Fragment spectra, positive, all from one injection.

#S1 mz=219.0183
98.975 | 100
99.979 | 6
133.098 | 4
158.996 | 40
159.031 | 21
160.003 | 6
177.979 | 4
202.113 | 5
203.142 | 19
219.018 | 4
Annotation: Probably not a sample metabolite as such: calcium adduct ion, CaC4H9N3O5+. (p = 0.62). tR 0.2 min.

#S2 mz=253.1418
91.054 | 12 C7H7+ (loss of C5H15NaO4)
105.068 | 8
107.084 | 52 C8H11+ (loss of C4H11NaO4)
119.085 | 35 C9H11+ (loss of C3H11NaO4)
133.065 | 27 C9H9O+ (loss of C3H13NaO3)
135.080 | 100 C9H11O+ (loss of C3H11NaO3)
235.166 | 14
235.184 | 7
236.173 | 23
253.142 | 86 C12H22NaO4+ precursor
Annotation: Ion formula probably C12H22NaO4+. The call may need more than this one scan. (p = 0.55). tR 0.5 min.

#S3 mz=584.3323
104.106 | 3
170.128 | 10
184.072 | 25 C9H12O4+•
453.167 | 15
548.318 | 5
566.322 | 100 C30H49NO7P+ (loss of H2O)
584.330 | 89 C30H51NO8P+ precursor
Annotation: Tentatively the lipid LPC 22:6;O (C30H50NO8P, [M+H]+). (p = 0.78). tR 0.6 min.

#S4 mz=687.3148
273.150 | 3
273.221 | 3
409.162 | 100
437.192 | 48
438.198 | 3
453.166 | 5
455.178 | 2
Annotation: Ranked ion formulas (unconfirmed): C35H47N2O12+ 0.15. tR 0.6 min.

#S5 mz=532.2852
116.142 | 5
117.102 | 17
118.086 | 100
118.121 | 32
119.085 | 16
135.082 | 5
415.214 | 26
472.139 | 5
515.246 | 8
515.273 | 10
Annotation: Ranked ion formulas (unconfirmed): C29H35FN7O2+ 0.88. Top candidate: [M+H]+ of C29H34FN7O2. Assuming C29H35FN7O2+: assigned ions: 135.082 C6H12FO2+, 119.085 C9H11+, 118.121 C6H16NO+, 118.086 C5H12NO2+, 117.102 C5H13N2O+, 116.142 C7H18N+. tR 0.7 min.

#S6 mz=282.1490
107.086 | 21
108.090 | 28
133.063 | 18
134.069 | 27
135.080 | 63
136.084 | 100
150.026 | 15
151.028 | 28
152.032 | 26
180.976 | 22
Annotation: Low-mass fragments fit 107.086 C8H11+. Ranked ion formulas (unconfirmed): C10H24N3O4S+ 0.09. tR 0.8 min.

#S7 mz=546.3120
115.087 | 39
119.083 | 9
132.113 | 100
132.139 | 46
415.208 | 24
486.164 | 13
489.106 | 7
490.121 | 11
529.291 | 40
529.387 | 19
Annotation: Low-mass fragments fit 132.139 C7H18NO+, 132.113 C5H14N3O+, 115.087 C5H11N2O+. tR 0.8 min.

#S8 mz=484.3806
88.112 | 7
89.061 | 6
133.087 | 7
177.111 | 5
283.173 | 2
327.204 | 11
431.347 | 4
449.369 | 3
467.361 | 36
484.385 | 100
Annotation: Low-mass fragments fit 89.061 C4H9O2+, 88.112 C5H14N+. Commonly read as 89.061 (polyethylene glycol unit), though other structures fit. tR 1.2 min.

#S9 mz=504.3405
104.108 | 3 C5H14NO+
283.106 | 1
313.119 | 3
314.124 | 1
363.294 | 1
436.180 | 2
445.269 | 39 C21H43NaO6P+ (loss of C3H9N)
447.195 | 2
448.195 | 6
504.342 | 100 C24H52NNaO6P+ precursor
Annotation: Ion formula probably C24H52NNaO6P+. Likely class: Glycerophospholipids. (p = 0.62). tR 2.0 min.

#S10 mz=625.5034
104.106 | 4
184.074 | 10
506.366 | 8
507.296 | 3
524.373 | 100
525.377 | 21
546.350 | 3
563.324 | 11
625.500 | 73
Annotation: Ion formula probably C32H69N2O9+. This ion alone may not settle the call. tR 2.3 min.

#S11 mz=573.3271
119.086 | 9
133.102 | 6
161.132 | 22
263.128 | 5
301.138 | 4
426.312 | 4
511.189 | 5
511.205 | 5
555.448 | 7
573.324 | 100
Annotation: Low-mass fragments fit 161.132 C12H17+, 133.102 C10H13+, 119.086 C9H11+. tR 3.2 min.

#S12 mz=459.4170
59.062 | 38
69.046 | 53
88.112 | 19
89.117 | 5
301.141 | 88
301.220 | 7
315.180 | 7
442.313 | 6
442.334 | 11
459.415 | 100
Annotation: Low-mass fragments fit 88.112 C5H14N+, 69.046 C3H5N2+. tR 3.7 min.

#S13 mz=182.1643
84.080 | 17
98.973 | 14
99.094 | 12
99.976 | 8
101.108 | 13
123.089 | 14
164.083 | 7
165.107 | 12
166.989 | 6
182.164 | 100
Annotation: Ion formula probably C10H20N3+. The call may need more than this one scan. tR 4.6 min.

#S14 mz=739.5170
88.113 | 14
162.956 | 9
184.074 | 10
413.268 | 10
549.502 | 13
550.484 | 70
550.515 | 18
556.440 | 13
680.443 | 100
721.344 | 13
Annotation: Neutral losses: C3H9N to 680.443. Low-mass fragments fit 88.113 C5H14N+. tR 5.4 min.

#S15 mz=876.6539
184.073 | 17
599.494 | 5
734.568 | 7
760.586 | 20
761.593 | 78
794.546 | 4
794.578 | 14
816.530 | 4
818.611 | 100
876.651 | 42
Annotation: Ion formula probably C49H92NNaO8P+. tR 6.6 min.

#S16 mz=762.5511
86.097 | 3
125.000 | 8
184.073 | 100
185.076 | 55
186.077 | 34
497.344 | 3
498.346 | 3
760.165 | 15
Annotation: Ion formula probably C44H77NO7P+. tR 6.7 min.

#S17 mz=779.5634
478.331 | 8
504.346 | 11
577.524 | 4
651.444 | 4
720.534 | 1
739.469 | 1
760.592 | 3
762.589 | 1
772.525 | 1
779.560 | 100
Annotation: Ion formula probably C43H81NaO8P+. This ion alone may not settle the call. tR 6.7 min.

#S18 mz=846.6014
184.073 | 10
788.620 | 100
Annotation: Ion formula probably C49H85NO8P+. tR 7.2 min.

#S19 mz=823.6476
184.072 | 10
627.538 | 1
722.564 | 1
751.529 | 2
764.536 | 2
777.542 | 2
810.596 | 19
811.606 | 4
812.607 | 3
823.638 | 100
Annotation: Ion formula probably C48H89NO7P+. What was isolated is the M+1 isotope of that ion. tR 7.3 min.

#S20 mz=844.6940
184.073 | 15 C9H12O4+•
661.556 | 5 C38H77O8+ (loss of C10H17NO2)
664.629 | 7
682.631 | 9 C42H84NO5+ (loss of C6H10O5)
682.660 | 4
784.104 | 3
785.548 | 28
786.605 | 100 C44H84NO10+ (loss of C4H10)
788.616 | 7
788.663 | 2
Annotation: Ion formula probably C48H94NO10+. A better scan would help confirm this. (p = 0.87). tR 7.7 min.

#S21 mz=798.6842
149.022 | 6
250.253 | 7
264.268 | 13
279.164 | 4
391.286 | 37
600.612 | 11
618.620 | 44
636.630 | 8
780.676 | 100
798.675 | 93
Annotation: Composition C47H92NO8+; not identified further. tR 8.3 min.

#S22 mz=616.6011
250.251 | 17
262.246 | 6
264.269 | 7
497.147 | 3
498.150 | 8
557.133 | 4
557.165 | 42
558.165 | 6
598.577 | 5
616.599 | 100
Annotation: Ion formula probably C41H78NO2+. A better scan would help confirm this. tR 8.3 min.

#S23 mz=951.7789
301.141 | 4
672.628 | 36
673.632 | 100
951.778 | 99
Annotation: Ion formula probably C57H108O8P+. This ion alone may not settle the call. tR 8.9 min.

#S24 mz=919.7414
601.519 | 6
602.523 | 13
603.536 | 3 C39H71O4+
604.537 | 6
606.555 | 1
620.529 | 1
866.761 | 1
884.781 | 17
902.795 | 4
919.739 | 100 C57H100NaO7+ precursor
Annotation: Composition C57H100NaO7+; not identified further. Likely class: Glycerolipids. This ion alone may not settle the call. (p = 0.97). tR 9.5 min.

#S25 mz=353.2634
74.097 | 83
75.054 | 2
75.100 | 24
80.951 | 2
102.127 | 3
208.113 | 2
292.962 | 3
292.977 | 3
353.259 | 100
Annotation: Low-mass fragments fit 74.097 C4H12N+. Ranked ion formulas (unconfirmed): C20H37N2OS+ 0.17. tR 9.8 min.

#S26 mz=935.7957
589.528 | 4
590.517 | 7
613.614 | 5
630.617 | 10 C42H80NO2+
631.624 | 18
853.721 | 4 C55H98O4P+ (loss of CH10N2O2)
877.724 | 18 C53H100NO6P+•
903.742 | 5 C55H102NO6P+•
917.852 | 40
935.793 | 100 C56H108N2O6P+ precursor
Annotation: Ion formula probably C56H108N2O6P+. (p = 0.59). tR 10.3 min.

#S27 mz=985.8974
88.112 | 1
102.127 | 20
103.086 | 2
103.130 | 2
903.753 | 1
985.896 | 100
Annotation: Ion formula probably C63H118NO6+. What was isolated is the M+1 isotope of that ion. (p = 0.78). tR 10.5 min.

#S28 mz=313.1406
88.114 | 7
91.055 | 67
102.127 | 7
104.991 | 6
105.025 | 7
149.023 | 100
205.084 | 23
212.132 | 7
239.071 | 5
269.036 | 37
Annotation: Low-mass fragments fit 102.127 C6H16N+, 91.055 C7H7+. Commonly read as 91.055 (benzyl or tropylium), though other structures fit. tR 11.1 min.

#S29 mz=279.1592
93.034 | 2
121.028 | 10 C7H5O2+ (loss of C9H18O2)
149.022 | 100 C8H5O3+ (loss of C8H18O)
205.085 | 10 C12H13O3+ (loss of C4H10O)
279.159 | 8 C16H23O4+ precursor
Annotation: [M+H]+ of C16H22O4; a weak lead is Dibutyl phthalate, CCCCOC(=O)c1ccccc1C(=O)OCCCC or something close to it. (p = 0.53). tR 11.4 min.
Possible structures for C16H22O4 [M+H]+ (probability): Octyl hydrogen phthalate, CCCCCCCCOC(=O)c1ccccc1C(=O)O (0.30); Dibutyl phthalate, CCCCOC(=O)c1ccccc1C(=O)OCCCC (0.11); Diisobutyl phthalate, CC(C)COC(=O)c1ccccc1C(=O)OCC(C)C (0.05); none of these (0.54)

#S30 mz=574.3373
149.022 | 38 C8H5O3+
205.085 | 31 C12H13O3+
279.158 | 100 C16H23O4+
296.185 | 4 C16H26NO4+
574.339 | 5 C32H48NO8+ precursor
Annotation: Ion formula probably C32H48NO8+. This ion alone may not settle the call. (p = 0.55). tR 12.3 min.

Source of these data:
Organism or sample type: Mus musculus
Study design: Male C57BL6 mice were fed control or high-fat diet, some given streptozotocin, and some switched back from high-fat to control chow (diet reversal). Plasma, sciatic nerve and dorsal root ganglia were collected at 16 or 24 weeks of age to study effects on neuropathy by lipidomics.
Sample: time: 24 weeks of age; treatment: control diet; strain: C57BL/6; material: plasma
Study: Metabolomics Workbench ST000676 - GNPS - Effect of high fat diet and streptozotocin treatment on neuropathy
